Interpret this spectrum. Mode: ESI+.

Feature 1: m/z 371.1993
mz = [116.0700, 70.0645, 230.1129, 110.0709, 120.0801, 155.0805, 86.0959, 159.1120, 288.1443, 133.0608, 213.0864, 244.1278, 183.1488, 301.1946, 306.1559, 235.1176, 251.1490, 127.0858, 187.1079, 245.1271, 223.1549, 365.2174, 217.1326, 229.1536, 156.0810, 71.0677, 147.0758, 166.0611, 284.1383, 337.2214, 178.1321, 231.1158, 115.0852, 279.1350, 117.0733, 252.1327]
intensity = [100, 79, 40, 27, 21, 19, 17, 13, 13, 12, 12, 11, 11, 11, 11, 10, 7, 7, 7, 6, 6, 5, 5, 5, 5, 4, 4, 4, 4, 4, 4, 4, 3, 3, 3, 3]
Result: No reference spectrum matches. Ranked ion formulas (unconfirmed): C18H31N2O4S+, score 0.21. Low-mass fragments fit 116.0700 C5H10NO2+, 110.0709 C5H8N3+, 86.0959 C5H12N+, 70.0645 C4H8N+. Possible markers: 110.0709 (histidine immonium), 86.0959 (leucine or isoleucine immonium), 70.0645 (proline immonium). Eluted at 291 s.

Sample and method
Organism: Burkholderia
Instrument: impact
Run details: medium: LB; extract: solid-phase extraction; strain: Burkholderia cenocepacia K56-2; time: 48 h
Dataset: Burkholderia trimethoprim LB
